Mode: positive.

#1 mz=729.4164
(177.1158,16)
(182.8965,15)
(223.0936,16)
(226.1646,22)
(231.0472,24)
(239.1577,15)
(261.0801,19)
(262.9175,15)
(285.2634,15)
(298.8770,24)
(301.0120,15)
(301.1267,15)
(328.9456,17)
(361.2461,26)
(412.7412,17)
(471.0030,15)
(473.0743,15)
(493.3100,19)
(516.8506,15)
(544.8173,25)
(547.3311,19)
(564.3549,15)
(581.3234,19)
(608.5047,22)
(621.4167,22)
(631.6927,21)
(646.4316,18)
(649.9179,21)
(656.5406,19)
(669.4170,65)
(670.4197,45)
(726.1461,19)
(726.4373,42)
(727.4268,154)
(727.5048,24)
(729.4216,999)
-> Composition C36H66KO12+; not identified further. This ion alone may not settle the call. Retention 13.5 min.

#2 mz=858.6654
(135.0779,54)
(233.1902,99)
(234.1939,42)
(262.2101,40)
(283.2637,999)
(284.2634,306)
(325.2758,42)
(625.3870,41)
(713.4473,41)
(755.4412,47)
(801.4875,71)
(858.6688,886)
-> Tentatively CCCCCCCCCCCCCCCC(=O)OCCOCCOCCOCCOCCOCCOCCOCCOCCOc1ccc(CCCCCCCC)cc1 or a related isomer (C48H88O11, [M+NH4]+). A better scan would help confirm this. Estimated probability 0.52. Retention 13.5 min.
Candidates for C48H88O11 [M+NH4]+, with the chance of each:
- CCCCCCCCCCCCCCCC(=O)OCCOCCOCCOCCOCCOCCOCCOCCOCCOc1ccc(CCCCCCCC)cc1 0.38
- CCCCCCCCCCCCCCCC(=O)OCCOCCOCCOCCOCCOCCOCCOCCOCCOc1ccc(C(C)(C)CC(C)(C)C)cc1 (in silico) 0.03
- none of these 0.59
Peak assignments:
- 233.1902 C16H25O+
- 283.2637 C18H35O2+
- 858.6688 C48H92NO11+ precursor

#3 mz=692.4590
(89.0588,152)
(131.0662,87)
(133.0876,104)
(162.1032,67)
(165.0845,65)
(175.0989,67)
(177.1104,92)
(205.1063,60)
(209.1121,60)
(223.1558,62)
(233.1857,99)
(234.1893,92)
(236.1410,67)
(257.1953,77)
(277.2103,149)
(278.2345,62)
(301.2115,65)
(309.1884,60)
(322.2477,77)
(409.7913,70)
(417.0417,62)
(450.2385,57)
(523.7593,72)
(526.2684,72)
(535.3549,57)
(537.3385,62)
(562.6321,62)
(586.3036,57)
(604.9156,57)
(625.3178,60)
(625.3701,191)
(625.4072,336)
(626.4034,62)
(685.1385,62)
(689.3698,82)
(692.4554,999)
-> Best ion formula, uncertain: C35H66NO12+. This spectrum alone may not be enough to confirm it. Retention 13.5 min.

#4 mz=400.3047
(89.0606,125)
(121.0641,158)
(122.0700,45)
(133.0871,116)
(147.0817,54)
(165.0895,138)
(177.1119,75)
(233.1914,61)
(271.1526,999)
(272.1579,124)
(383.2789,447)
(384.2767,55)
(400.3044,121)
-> [M+NH4]+ of C22H38O5; best candidate, uncertain: Triton X-45(n=4), CC(C)(C)CC(C)(C)c1ccc(OCCOCCOCCOCCO)cc1. Estimated probability 0.67. Retention 13.5 min.
Candidates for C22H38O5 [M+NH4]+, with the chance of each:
- Triton X-45(n=4), CC(C)(C)CC(C)(C)c1ccc(OCCOCCOCCOCCO)cc1 0.67
- CCCCCC(C)(C)c1ccc(OCCOCCOCCOCCO)cc1 0.03
- none of these 0.30
Peak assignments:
- 121.0641 C8H9O+
- 165.0895 C10H13O2+
- 271.1526 C14H23O5+ loss of C8H19N
- 383.2789 C22H39O5+ loss of NH3
- 384.2767 C21H38NO5+ loss of CH4
- 400.3044 C22H42NO5+ precursor

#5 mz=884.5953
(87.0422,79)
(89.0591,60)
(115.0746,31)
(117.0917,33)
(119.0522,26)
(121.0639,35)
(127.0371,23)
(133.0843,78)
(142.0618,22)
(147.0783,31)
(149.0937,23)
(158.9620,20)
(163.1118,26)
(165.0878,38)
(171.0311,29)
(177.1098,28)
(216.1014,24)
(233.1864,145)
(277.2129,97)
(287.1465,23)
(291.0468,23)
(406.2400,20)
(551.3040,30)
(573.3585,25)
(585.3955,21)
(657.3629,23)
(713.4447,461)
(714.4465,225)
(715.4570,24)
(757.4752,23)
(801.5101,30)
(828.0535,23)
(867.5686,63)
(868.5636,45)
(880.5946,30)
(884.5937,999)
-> Precursor loses NH3 to 867.5686. Fragments with one fitting formula: 117.0917 C6H13O2+, 89.0591 C4H9O2+. Formula: undetermined. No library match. Retention 13.5 min.

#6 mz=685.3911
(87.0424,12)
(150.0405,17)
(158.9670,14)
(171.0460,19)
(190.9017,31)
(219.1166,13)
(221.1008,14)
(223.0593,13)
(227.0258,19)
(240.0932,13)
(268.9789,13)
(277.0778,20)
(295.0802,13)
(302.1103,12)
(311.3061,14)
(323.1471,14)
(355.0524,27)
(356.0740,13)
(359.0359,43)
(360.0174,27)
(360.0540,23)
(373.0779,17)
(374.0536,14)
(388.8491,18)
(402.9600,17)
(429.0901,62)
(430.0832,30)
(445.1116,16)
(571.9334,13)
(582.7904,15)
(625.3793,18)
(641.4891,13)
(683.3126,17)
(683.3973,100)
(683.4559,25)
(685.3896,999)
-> Composition C34H62KO11+; not identified further. This ion alone may not settle the call. Retention 13.5 min.

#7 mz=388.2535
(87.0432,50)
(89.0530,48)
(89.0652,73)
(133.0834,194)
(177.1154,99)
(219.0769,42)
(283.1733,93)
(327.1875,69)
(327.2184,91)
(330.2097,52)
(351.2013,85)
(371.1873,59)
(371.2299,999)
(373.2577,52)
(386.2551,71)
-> Composition C16H38NO9+; not identified further. A better scan would help confirm this. Retention 13.6 min.

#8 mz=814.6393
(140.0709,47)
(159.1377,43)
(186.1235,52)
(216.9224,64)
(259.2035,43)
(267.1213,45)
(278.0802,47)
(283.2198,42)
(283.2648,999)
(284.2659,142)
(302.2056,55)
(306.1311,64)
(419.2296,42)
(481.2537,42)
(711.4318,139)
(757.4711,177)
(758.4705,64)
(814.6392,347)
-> Ion C46H88NO10+, likely [M+NH4]+ of C46H84O10; structure open. A better scan would help confirm this. Estimated probability 0.92. Retention 13.6 min.
Candidates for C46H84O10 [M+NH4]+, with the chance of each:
- CCCCCCCCCCCCCCCC(=O)OCCOCCOCCOCCOCCOCCOCCOCCOc1ccc(CCCCCCCC)cc1 0.40
- none of these 0.60
Peak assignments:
- 159.1377 C9H19O2+
- 259.2035 C18H27O+
- 267.1213 C14H19O5+
- 283.2648 C18H35O2+
- 306.1311 C16H20NO5+
- 814.6392 C46H88NO10+ precursor

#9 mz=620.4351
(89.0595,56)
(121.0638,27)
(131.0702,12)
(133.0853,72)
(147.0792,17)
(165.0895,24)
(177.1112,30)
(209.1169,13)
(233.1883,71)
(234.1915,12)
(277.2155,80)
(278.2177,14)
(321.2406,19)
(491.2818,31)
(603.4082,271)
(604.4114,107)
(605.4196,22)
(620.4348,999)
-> [M+NH4]+ of C32H58O10; best candidate, uncertain: Igepal CA, CC(C)(C)CC(C)(C)c1ccc(OCCOCCOCCOCCOCCOCCOCCOCCOCCO)cc1. Estimated probability 0.60. Retention 13.6 min.
Candidates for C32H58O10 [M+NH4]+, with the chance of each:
- Igepal CA, CC(C)(C)CC(C)(C)c1ccc(OCCOCCOCCOCCOCCOCCOCCOCCOCCO)cc1 0.60
- CCCCCCCCc1ccc(OCCOCCOCCOCCOCCOCCOCCOCCOCCO)cc1 0.13
- none of these 0.27
Peak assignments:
- 89.0595 C4H9O2+
- 121.0638 C8H9O+
- 131.0702 C6H11O3+
- 133.0853 C6H13O3+
- 147.0792 C10H11O+
- 165.0895 C10H13O2+
- 177.1112 C8H17O4+
- 209.1169 C12H17O3+
- 233.1883 C16H25O+
- 277.2155 C18H29O2+
- 321.2406 C20H33O3+
- 491.2818 C24H43O10+ loss of C8H19N
- 603.4082 C32H59O10+ loss of NH3
- 620.4348 C32H62NO10+ precursor

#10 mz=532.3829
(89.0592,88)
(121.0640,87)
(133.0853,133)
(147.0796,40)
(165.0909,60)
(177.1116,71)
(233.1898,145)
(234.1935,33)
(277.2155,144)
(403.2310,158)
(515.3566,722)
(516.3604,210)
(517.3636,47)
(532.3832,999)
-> Likely CC(C)(C)CC(C)(C)c1ccc(OCCOCCOCCOCCOCCOCCOCCO)cc1 (C28H50O8, [M+NH4]+). Estimated probability 0.76. Retention 13.6 min.
Candidates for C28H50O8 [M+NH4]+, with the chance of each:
- CC(C)(C)CC(C)(C)c1ccc(OCCOCCOCCOCCOCCOCCOCCO)cc1 0.76
- CCCCCC(C)(C)c1ccc(OCCOCCOCCOCCOCCOCCOCCO)cc1 0.04
- none of these 0.20
Peak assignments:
- 121.0640 C8H9O+
- 147.0796 C10H11O+
- 165.0909 C10H13O2+
- 233.1898 C16H25O+ from *CCOc1ccc(C(C)(C)CC(C)(C)C)cc1
- 277.2155 C18H29O2+ from *CCOCCOc1ccc(C(C)(C)CC(C)(C)C)cc1
- 403.2310 C20H35O8+ from *c1ccc(OCCOCCOCCOCCOCCOCCOCCO)cc1
- 515.3566 C28H51O8+ loss of NH3
- 532.3832 C28H54NO8+ precursor

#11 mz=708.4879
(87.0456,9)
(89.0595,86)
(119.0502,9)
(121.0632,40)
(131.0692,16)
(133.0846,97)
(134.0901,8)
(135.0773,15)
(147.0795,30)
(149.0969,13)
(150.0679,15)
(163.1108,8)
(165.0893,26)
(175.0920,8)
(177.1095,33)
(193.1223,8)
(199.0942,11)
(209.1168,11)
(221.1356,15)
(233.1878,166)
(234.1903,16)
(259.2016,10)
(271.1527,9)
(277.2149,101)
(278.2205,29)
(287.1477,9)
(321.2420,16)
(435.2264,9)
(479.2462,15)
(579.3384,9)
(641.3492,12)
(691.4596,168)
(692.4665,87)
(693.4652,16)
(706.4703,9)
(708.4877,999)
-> [M+NH4]+ of C36H66O12; best candidate, uncertain: Octoxynol-11, CC(C)(C)CC(C)(C)c1ccc(OCCOCCOCCOCCOCCOCCOCCOCCOCCOCCOCCO)cc1. Estimated probability 0.51. Retention 13.6 min.
Candidates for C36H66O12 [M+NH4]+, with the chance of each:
- Octoxynol-11, CC(C)(C)CC(C)(C)c1ccc(OCCOCCOCCOCCOCCOCCOCCOCCOCCOCCOCCO)cc1 0.51
- CCCCCCCCc1ccc(OCCOCCOCCOCCOCCOCCOCCOCCOCCOCCOCCO)cc1 0.11
- none of these 0.38
Peak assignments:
- 89.0595 C4H9O2+
- 119.0502 C8H7O+
- 121.0632 C8H9O+
- 131.0692 C6H11O3+
- 133.0846 C6H13O3+
- 147.0795 C10H11O+
- 149.0969 C10H13O+
- 163.1108 C11H15O+
- 165.0893 C10H13O2+
- 193.1223 C12H17O2+
- 199.0942 C10H15O4+
- 209.1168 C12H17O3+
- 221.1356 C10H21O5+
- 233.1878 C16H25O+
- 271.1527 C14H23O5+
- 277.2149 C18H29O2+
- 287.1477 C14H23O6+
- 321.2420 C20H33O3+
- 479.2462 C22H39O11+
- 579.3384 C28H51O12+ loss of C8H19N
- 691.4596 C36H67O12+ loss of NH3
- 708.4877 C36H70NO12+ precursor

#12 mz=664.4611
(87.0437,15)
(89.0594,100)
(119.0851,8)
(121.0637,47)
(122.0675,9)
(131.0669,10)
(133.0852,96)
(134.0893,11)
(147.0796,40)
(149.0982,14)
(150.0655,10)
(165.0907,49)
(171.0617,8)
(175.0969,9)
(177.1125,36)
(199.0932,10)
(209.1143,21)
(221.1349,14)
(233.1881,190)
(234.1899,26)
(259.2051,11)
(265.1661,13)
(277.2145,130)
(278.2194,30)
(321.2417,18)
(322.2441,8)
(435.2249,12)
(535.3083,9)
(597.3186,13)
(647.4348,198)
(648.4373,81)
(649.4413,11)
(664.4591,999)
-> [M+NH4]+ of C34H62O11; best candidate, uncertain: Oxtoxynol-10, CC(C)(C)CC(C)(C)c1ccc(OCCOCCOCCOCCOCCOCCOCCOCCOCCOCCO)cc1. Likely class: Benzene and substituted derivatives. Estimated probability 0.59. Retention 13.7 min.
Candidates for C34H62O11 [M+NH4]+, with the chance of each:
- Oxtoxynol-10, CC(C)(C)CC(C)(C)c1ccc(OCCOCCOCCOCCOCCOCCOCCOCCOCCOCCO)cc1 0.59
- CCCCCCCCc1ccc(OCCOCCOCCOCCOCCOCCOCCOCCOCCOCCO)cc1 0.10
- CCCCCC(C)(C)c1ccc(OCCOCCOCCOCCOCCOCCOCCOCCOCCOCCO)cc1 0.04
- none of these 0.27
Peak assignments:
- 87.0437 C4H7O2+
- 89.0594 C4H9O2+
- 119.0851 C9H11+
- 121.0637 C8H9O+
- 133.0852 C6H13O3+
- 147.0796 C10H11O+
- 165.0907 C10H13O2+
- 175.0969 C8H15O4+
- 177.1125 C8H17O4+
- 233.1881 C16H25O+
- 259.2051 C18H27O+
- 277.2145 C18H29O2+
- 321.2417 C20H33O3+
- 435.2249 C20H35O10+
- 535.3083 C26H47O11+ loss of C8H19N
- 647.4348 C34H63O11+ loss of NH3
- 664.4591 C34H66NO11+ precursor

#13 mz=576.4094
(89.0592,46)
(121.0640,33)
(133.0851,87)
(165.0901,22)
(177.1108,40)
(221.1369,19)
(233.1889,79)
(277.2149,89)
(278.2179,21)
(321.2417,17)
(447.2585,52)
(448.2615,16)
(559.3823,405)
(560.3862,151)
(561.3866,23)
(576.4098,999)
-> Likely Anapoe-X-114, CC(C)(C)CC(C)(C)c1ccc(OCCOCCOCCOCCOCCOCCOCCOCCO)cc1 (C30H54O9, [M+NH4]+). Estimated probability 0.75. Retention 13.7 min.
Candidates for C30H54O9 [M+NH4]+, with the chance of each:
- Anapoe-X-114, CC(C)(C)CC(C)(C)c1ccc(OCCOCCOCCOCCOCCOCCOCCOCCO)cc1 0.75
- CCCCCCCCc1ccc(OCCOCCOCCOCCOCCOCCOCCOCCO)cc1 0.04
- none of these 0.21
Peak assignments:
- 89.0592 C4H9O2+ from *CCOCCO
- 121.0640 C8H9O+
- 133.0851 C6H13O3+ from *CCOCCOCCO
- 165.0901 C10H13O2+
- 177.1108 C8H17O4+ from *CCOCCOCCOCCO
- 221.1369 C10H21O5+ from *CCOCCOCCOCCOCCO
- 233.1889 C16H25O+ from *CCOc1ccc(C(C)(C)CC(C)(C)C)cc1
- 277.2149 C18H29O2+ from *CCOCCOc1ccc(C(C)(C)CC(C)(C)C)cc1
- 447.2585 C22H39O9+ from *c1ccc(OCCOCCOCCOCCOCCOCCOCCOCCO)cc1
- 559.3823 C30H55O9+ loss of NH3
- 576.4098 C30H58NO9+ precursor

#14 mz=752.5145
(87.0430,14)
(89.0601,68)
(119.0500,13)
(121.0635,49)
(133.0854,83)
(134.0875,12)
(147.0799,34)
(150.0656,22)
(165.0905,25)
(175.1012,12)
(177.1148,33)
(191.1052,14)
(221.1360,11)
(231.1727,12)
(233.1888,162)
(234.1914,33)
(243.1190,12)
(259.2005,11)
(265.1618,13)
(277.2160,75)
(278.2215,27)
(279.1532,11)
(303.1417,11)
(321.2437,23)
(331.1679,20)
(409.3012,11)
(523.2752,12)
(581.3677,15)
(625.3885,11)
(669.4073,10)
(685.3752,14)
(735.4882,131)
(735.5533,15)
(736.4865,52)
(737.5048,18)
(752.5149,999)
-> Best ion formula, uncertain: C38H74NO13+. Estimated probability 0.89. Retention 13.7 min.
Peak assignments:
- 87.0430 C4H7O2+
- 89.0601 C4H9O2+
- 119.0500 C8H7O+
- 121.0635 C8H9O+
- 133.0854 C6H13O3+
- 147.0799 C10H11O+
- 165.0905 C10H13O2+
- 191.1052 C12H15O2+
- 221.1360 C10H21O5+
- 231.1727 C16H23O+
- 233.1888 C16H25O+
- 265.1618 C12H25O6+
- 277.2160 C18H29O2+
- 303.1417 C14H23O7+
- 331.1679 C23H23O2+
- 523.2752 C24H43O12+
- 735.4882 C38H71O13+ loss of NH3
- 736.4865 C37H70NO13+ loss of CH4
- 752.5149 C38H74NO13+ precursor

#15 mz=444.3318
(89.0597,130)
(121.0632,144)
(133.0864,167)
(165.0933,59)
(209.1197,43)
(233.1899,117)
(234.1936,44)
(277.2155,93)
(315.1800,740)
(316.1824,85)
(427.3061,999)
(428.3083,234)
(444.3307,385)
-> Likely CC(C)(C)CC(C)(C)c1ccc(OCCOCCOCCOCCOCCO)cc1 (C24H42O6, [M+NH4]+). Estimated probability 0.75. Retention 13.8 min.
Candidates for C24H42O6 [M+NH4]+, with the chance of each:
- CC(C)(C)CC(C)(C)c1ccc(OCCOCCOCCOCCOCCO)cc1 0.75
- CCCCCC(C)(C)c1ccc(OCCOCCOCCOCCOCCO)cc1 0.05
- none of these 0.20
Peak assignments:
- 121.0632 C8H9O+
- 233.1899 C16H25O+ from *CCOc1ccc(C(C)(C)CC(C)(C)C)cc1
- 315.1800 C16H27O6+ from *c1ccc(OCCOCCOCCOCCOCCO)cc1
- 427.3061 C24H43O6+ loss of NH3
- 444.3307 C24H46NO6+ precursor

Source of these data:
Organism: Citrus sinensis
MS platform: maXis 4G
Extract: ethanol (100%)
Material: leaf
Dataset: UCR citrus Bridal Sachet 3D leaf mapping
